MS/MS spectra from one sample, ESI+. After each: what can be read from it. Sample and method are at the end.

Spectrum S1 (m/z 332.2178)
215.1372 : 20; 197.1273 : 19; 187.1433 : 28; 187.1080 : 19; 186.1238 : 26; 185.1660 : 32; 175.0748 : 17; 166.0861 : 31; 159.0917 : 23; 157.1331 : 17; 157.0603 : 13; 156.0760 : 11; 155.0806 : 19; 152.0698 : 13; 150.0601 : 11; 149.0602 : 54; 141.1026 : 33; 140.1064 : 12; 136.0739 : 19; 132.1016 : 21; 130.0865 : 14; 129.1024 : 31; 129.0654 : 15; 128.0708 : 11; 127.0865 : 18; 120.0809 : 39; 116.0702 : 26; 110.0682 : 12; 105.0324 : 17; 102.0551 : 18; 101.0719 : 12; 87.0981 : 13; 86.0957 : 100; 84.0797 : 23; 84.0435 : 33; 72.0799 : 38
Best ion formula, uncertain: C15H30N3O5+. A better scan would help confirm this. (p = 0.83). tR 45 s.
Ranked candidates for C15H29N3O5 [M+H]+: Leu-Val-Thr, CC(C)CC(N)C(=O)NC(C(=O)NC(C(=O)O)C(C)O)C(C)C (0.11); Ile-Ser-Ile, CCC(C)C(N)C(=O)NC(CO)C(=O)NC(C(=O)O)C(C)CC (0.09); Leu-Thr-Val, CC(C)CC(N)C(=O)NC(C(=O)NC(C(=O)O)C(C)C)C(C)O (0.08); Ile-Val-Thr, CCC(C)C(N)C(=O)NC(C(=O)NC(C(=O)O)C(C)O)C(C)C (0.04); none of these (0.68)
Peak formulas, by exact mass: m/z 72.0799 C4H10N+; m/z 84.0435 C4H6NO+; m/z 86.0957 C5H12N+; m/z 101.0719 C4H9N2O+; m/z 102.0551 C4H8NO2+; m/z 105.0324 C5H3N3+•; m/z 116.0702 C5H10NO2+; m/z 120.0809 C8H10N+; m/z 127.0865 C6H11N2O+; m/z 128.0708 C6H10NO2+; m/z 129.0654 C5H9N2O2+; m/z 129.1024 C6H13N2O+; m/z 130.0865 C6H12NO2+; m/z 132.1016 C6H14NO2+; m/z 140.1064 C8H14NO+; m/z 141.1026 C7H13N2O+; m/z 149.0602 C9H9O2+; m/z 152.0698 C8H10NO2+; m/z 156.0760 C6H10N3O2+; m/z 157.0603 C6H9N2O3+; m/z 157.1331 C8H17N2O+; m/z 159.0917 C10H11N2+; m/z 166.0861 C9H12NO2+; m/z 175.0748 C11H11O2+; m/z 185.1660 C10H21N2O+; m/z 186.1238 C8H16N3O2+; m/z 187.1080 C8H15N2O3+; m/z 187.1433 C9H19N2O2+

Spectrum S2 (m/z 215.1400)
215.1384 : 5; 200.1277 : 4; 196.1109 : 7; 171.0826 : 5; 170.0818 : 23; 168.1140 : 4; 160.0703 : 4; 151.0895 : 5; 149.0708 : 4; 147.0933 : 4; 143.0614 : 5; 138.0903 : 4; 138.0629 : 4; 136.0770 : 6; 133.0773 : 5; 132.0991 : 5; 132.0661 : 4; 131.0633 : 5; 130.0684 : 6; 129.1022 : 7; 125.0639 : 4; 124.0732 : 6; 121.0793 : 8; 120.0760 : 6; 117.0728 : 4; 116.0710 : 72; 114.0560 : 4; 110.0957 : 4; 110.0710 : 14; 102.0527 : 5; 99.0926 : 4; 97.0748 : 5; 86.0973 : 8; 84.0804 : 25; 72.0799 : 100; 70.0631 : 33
C10H19N2O3+; most likely C10H18N2O3 as [M+H]+. No structure assigned. Likely class: Carboxylic acids and derivatives. A better scan would help confirm this. (p = 0.71). tR 31 s.
Peak formulas, by exact mass: m/z 72.0799 C4H10N+; m/z 84.0804 C5H10N+; m/z 86.0973 C5H12N+; m/z 110.0957 C7H12N+; m/z 114.0560 C5H8NO2+; m/z 116.0710 C5H10NO2+ loss of C5H9NO; m/z 129.1022 C6H13N2O+ loss of C4H6O2; m/z 170.0818 C8H12NO3+ loss of C2H7N; m/z 215.1384 precursor

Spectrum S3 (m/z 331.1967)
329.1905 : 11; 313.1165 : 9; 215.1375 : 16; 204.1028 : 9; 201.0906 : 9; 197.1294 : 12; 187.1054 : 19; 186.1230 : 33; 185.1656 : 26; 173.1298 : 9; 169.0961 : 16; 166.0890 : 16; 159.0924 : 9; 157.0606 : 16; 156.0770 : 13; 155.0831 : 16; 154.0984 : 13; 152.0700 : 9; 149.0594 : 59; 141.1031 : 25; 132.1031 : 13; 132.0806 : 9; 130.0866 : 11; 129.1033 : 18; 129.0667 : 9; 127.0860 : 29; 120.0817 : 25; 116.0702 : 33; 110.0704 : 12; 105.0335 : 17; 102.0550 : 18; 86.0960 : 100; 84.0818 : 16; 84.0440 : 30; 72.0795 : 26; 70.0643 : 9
C14H27N4O5+; most likely C14H26N4O5 as [M+H]+. No structure assigned. A better scan would help confirm this. (p = 0.81). tR 44 s.
Peak formulas, by exact mass: m/z 70.0643 C4H8N+; m/z 84.0440 C4H6NO+; m/z 84.0818 C5H10N+; m/z 86.0960 C5H12N+; m/z 102.0550 C4H8NO2+; m/z 105.0335 C7H5O+; m/z 110.0704 C5H8N3+; m/z 116.0702 C5H10NO2+; m/z 120.0817 C8H10N+; m/z 127.0860 C6H11N2O+; m/z 129.0667 C5H9N2O2+; m/z 130.0866 C6H12NO2+; m/z 132.0806 C9H10N+; m/z 141.1031 C7H13N2O+; m/z 149.0594 C9H9O2+; m/z 152.0700 C8H10NO2+; m/z 154.0984 C7H12N3O+; m/z 156.0770 C6H10N3O2+; m/z 157.0606 C6H9N2O3+; m/z 159.0924 C10H11N2+; m/z 185.1656 C10H21N2O+; m/z 186.1230 C8H16N3O2+; m/z 197.1294 C10H17N2O2+; m/z 204.1028 C12H14NO2+

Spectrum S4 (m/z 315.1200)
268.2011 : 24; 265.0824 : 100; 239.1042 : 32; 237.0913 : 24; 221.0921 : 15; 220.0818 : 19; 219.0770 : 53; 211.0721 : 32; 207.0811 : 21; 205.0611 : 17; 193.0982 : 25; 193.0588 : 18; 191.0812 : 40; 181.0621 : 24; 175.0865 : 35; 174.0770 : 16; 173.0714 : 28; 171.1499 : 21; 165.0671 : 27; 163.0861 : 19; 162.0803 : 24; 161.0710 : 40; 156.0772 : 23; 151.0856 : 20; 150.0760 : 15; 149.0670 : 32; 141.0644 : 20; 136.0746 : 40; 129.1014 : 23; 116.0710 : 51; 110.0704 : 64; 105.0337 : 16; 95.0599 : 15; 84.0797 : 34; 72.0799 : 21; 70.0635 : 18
Best ion formula, uncertain: C13H19N2O7+. (p = 0.70). tR 64 s.
Ranked candidates for C13H18N2O7 [M+H]+: COC1=C(NC(CO)C(=O)O)CC(CO)=CC1=NCC(=O)O (0.08); COC1=C(NC=CCO)CC(O)(C(=O)O)CC1=NCC(=O)O (in silico) (0.03); none of these (0.89)
Peak formulas, by exact mass: m/z 72.0799 C4H10N+; m/z 95.0599 C5H7N2+; m/z 105.0337 C7H5O+; m/z 116.0710 C5H10NO2+; m/z 129.1014 C6H13N2O+; m/z 150.0760 C5H12NO4+; m/z 161.0710 C9H9N2O+; m/z 163.0861 C9H11N2O+; m/z 173.0714 C10H9N2O+; m/z 174.0770 C7H12NO4+; m/z 175.0865 C10H11N2O+; m/z 191.0812 C10H11N2O2+; m/z 193.0982 C10H13N2O2+; m/z 205.0611 C10H9N2O3+; m/z 211.0721 C9H11N2O4+; m/z 219.0770 C11H11N2O3+ loss of C2H8O4; m/z 221.0921 C11H13N2O3+ loss of C2H6O4; m/z 239.1042 C11H15N2O4+ loss of C2H4O3; m/z 265.0824 C12H13N2O5+ loss of CH6O2

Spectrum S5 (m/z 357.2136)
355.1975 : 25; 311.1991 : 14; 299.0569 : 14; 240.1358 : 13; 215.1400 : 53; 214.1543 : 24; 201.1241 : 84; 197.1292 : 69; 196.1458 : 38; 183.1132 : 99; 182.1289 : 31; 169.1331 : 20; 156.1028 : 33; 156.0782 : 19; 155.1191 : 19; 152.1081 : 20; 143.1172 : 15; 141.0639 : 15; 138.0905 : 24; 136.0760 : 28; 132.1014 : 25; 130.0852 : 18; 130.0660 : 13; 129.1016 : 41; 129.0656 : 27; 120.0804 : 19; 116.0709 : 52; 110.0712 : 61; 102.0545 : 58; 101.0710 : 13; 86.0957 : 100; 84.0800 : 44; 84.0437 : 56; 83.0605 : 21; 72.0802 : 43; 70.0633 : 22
Low-mass fragments fit 156.1028 C8H14NO2+, 136.0760 C8H10NO+, 129.0656 C5H9N2O2+, 120.0804 C8H10N+, 116.0709 C5H10NO2+, 102.0545 C4H8NO2+, 101.0710 C4H9N2O+, 86.0957 C5H12N+, 84.0800 C5H10N+, 84.0437 C4H6NO+, 83.0605 C4H7N2+, 72.0802 C4H10N+. Ranked ion formulas (unconfirmed): C16H29N4O5+ (score 0.23, explains 100%). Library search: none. tR 138 s.

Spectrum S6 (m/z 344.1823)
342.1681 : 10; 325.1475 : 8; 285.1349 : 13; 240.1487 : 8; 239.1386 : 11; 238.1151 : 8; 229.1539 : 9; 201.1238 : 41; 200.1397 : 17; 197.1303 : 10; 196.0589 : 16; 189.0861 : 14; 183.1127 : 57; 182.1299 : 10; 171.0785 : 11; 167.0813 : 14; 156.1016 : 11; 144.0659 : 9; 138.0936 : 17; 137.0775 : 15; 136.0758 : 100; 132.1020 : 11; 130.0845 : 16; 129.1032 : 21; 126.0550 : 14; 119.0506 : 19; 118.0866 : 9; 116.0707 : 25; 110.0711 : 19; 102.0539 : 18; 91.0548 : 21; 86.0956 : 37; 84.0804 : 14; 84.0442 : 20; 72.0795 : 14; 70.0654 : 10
Best ion formula, uncertain: C15H26N3O6+. The call may need more than this one scan. (p = 0.62). tR 55 s.
Peak formulas, by exact mass: m/z 70.0654 C4H8N+; m/z 84.0442 C4H6NO+; m/z 84.0804 C5H10N+; m/z 86.0956 C5H12N+; m/z 91.0548 C7H7+; m/z 110.0711 C5H8N3+; m/z 116.0707 C5H10NO2+; m/z 118.0866 C5H12NO2+; m/z 126.0550 C6H8NO2+; m/z 129.1032 C6H13N2O+; m/z 132.1020 C6H14NO2+; m/z 136.0758 C8H10NO+; m/z 144.0659 C6H10NO3+; m/z 156.1016 C8H14NO2+; m/z 167.0813 C8H11N2O2+; m/z 171.0785 C10H9N3+•; m/z 183.1127 C9H15N2O2+; m/z 189.0861 C7H13N2O4+; m/z 200.1397 C9H18N3O2+; m/z 201.1238 C9H17N2O3+; m/z 229.1539 C11H21N2O3+; m/z 239.1386 C12H19N2O3+; m/z 285.1349 C14H21O6+ loss of CH5N3

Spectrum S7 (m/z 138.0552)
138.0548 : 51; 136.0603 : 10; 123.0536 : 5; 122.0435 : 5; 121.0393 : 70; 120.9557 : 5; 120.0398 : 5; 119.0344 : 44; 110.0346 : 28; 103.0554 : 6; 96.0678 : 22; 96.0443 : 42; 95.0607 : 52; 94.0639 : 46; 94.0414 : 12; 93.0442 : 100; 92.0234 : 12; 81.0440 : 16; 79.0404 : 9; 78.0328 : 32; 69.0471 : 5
Best ion formula, uncertain: C7H8NO2+. A better scan would help confirm this. Much of the strong signal is not assigned to this ion. tR 19 s.

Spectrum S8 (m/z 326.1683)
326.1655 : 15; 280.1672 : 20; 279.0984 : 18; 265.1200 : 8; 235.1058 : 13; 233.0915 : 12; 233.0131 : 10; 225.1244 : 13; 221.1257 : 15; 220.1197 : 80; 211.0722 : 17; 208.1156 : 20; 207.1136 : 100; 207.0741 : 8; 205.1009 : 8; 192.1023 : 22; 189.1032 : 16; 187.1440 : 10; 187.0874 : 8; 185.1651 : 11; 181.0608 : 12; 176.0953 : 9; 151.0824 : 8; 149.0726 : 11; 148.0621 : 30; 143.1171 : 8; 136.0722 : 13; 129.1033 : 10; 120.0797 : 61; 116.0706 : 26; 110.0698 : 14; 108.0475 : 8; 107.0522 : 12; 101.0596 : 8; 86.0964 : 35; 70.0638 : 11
Low-mass fragments fit 129.1033 C6H13N2O+, 116.0706 C5H10NO2+, 86.0964 C5H12N+. No formula scored well. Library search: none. tR 116 s.

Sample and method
Sample origin: Homo sapiens
MS platform: maXis
Run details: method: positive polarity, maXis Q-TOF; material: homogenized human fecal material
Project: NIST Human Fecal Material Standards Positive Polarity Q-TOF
